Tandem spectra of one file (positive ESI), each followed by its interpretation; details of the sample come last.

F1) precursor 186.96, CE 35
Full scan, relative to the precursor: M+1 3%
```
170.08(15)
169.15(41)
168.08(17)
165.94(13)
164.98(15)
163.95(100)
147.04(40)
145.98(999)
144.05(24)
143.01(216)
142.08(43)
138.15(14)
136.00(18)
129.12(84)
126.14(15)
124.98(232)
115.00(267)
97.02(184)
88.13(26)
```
Reads as inorganic or metal-containing ion. A better scan would help confirm this. Confidence 0.78. It comes off at 1749 s.

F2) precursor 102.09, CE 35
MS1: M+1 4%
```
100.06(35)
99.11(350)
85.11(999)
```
Tentative composition C5H12NO+. A better scan would help confirm this. It comes off at 1749 s.

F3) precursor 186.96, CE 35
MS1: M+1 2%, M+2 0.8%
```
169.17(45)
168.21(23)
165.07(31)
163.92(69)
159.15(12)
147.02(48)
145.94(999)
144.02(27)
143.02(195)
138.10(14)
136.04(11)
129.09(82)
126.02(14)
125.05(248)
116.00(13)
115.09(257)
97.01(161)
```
Reads as inorganic or metal-containing ion. A better scan would help confirm this. Confidence 0.78. It comes off at 1754 s.

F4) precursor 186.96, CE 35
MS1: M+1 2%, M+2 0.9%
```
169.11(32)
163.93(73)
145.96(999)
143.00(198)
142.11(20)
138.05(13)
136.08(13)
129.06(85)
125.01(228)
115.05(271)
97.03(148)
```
Reads as inorganic or metal-containing ion. A better scan would help confirm this. Confidence 0.78. It comes off at 1757 s.

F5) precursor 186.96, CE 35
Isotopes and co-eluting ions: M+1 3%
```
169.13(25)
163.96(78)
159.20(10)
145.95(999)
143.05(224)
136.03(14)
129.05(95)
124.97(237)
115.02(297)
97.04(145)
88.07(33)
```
Reads as inorganic or metal-containing ion. A better scan would help confirm this. Confidence 0.78. It comes off at 1760 s.

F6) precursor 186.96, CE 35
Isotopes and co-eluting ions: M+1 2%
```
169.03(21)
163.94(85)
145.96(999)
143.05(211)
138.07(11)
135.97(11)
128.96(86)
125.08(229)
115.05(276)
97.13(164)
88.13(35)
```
Reads as inorganic or metal-containing ion. A better scan would help confirm this. Confidence 0.78. It comes off at 1762 s.

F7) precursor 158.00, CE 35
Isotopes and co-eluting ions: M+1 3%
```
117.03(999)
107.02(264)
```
Reads as inorganic or metal-containing ion. A better scan would help confirm this. Confidence 0.78. It comes off at 1763 s.

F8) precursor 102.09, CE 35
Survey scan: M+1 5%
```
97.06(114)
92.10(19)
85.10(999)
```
Tentative composition C5H12NO+. It comes off at 1764 s.

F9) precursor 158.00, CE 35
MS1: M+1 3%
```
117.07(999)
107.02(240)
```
Reads as inorganic or metal-containing ion. A better scan would help confirm this. Confidence 0.78. It comes off at 1765 s.

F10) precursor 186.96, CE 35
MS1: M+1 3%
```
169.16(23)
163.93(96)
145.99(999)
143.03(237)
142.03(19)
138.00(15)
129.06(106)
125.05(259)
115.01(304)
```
Reads as inorganic or metal-containing ion. A better scan would help confirm this. Confidence 0.78. It comes off at 1765 s.

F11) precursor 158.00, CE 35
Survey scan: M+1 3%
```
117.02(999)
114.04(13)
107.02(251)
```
Reads as inorganic or metal-containing ion. A better scan would help confirm this. Confidence 0.78. It comes off at 1767 s.

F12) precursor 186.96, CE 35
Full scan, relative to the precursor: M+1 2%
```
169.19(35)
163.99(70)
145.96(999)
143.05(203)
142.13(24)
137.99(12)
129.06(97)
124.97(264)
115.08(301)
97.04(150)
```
Reads as inorganic or metal-containing ion. A better scan would help confirm this. Confidence 0.78. It comes off at 1768 s.

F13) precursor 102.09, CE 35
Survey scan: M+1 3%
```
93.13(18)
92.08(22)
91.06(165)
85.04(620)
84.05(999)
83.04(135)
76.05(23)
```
Tentative composition C5H12NO+. It comes off at 1769 s.

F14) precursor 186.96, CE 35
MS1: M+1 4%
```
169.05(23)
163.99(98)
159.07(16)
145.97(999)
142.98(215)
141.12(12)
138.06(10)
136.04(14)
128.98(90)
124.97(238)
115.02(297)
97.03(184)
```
Reads as inorganic or metal-containing ion. A better scan would help confirm this. Confidence 0.78. It comes off at 1770 s.

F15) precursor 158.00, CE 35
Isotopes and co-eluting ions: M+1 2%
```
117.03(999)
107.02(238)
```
Reads as inorganic or metal-containing ion. A better scan would help confirm this. Confidence 0.78. It comes off at 1770 s.

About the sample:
Listed for the study as a whole: Physcomitrium patens, blank sample
Mass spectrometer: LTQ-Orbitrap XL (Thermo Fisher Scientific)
Run details: strain: Gransden; tissue: gametophore; treatment: 18O treatment
Project: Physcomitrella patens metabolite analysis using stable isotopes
